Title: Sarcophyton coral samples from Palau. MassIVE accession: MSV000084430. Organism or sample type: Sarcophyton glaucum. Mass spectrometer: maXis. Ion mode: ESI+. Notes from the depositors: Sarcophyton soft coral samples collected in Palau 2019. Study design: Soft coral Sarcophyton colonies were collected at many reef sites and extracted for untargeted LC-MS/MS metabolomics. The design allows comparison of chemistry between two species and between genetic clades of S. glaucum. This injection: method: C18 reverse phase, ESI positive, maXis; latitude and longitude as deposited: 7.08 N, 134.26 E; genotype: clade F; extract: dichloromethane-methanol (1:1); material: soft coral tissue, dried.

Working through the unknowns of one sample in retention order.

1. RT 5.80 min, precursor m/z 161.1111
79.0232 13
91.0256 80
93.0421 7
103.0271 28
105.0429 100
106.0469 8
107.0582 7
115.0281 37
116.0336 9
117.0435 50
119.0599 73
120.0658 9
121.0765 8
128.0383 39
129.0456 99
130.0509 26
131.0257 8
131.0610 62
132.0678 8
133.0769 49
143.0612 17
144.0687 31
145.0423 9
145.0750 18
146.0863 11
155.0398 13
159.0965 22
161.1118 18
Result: Unassigned.

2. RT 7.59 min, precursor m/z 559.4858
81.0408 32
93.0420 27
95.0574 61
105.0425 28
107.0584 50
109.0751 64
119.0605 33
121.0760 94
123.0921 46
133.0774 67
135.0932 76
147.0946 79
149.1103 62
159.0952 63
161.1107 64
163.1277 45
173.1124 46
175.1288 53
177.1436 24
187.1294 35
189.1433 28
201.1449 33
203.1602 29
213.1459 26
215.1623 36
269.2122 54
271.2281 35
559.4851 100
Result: Fragments with one fitting formula: 123.0921 C7H11N2+, 121.0760 C7H9N2+, 119.0605 C7H7N2+.

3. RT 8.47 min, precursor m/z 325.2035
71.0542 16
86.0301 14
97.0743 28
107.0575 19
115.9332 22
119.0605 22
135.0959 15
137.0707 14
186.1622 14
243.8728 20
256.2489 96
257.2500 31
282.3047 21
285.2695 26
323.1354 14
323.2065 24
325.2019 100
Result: Fragments with one fitting formula: 137.0707 C7H9N2O+, 119.0605 C7H7N2+.

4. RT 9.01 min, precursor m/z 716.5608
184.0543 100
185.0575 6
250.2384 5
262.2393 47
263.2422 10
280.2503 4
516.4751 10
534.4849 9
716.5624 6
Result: Ion formula probably C40H76NO9+. The selected precursor is its M+2 isotope peak.

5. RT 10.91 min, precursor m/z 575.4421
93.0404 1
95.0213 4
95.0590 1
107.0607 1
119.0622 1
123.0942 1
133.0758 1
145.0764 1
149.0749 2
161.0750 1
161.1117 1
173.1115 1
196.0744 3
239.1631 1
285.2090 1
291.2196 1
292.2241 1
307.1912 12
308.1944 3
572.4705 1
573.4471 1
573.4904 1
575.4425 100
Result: Fragments with one fitting formula: 107.0607 C6H7N2+.

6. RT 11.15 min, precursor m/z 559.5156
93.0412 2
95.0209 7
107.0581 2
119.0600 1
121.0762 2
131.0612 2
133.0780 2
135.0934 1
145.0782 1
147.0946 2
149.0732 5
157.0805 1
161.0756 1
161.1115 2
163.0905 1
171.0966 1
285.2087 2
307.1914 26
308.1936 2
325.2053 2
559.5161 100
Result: Fragments with one fitting formula: 121.0762 C7H9N2+, 119.0600 C7H7N2+.

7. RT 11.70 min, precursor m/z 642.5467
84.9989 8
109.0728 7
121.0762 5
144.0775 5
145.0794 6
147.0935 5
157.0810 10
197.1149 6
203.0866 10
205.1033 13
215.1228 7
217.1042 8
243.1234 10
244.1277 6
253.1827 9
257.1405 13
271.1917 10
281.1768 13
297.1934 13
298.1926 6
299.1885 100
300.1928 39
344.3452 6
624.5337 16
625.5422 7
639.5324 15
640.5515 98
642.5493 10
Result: Losses from the precursor: H2O to 624.5337. Fragments with one fitting formula: 121.0762 C7H9N2+.

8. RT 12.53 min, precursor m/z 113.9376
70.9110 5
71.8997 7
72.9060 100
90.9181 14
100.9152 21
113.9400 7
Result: Likely inorganic or metal-containing ion. Estimated probability 0.80.
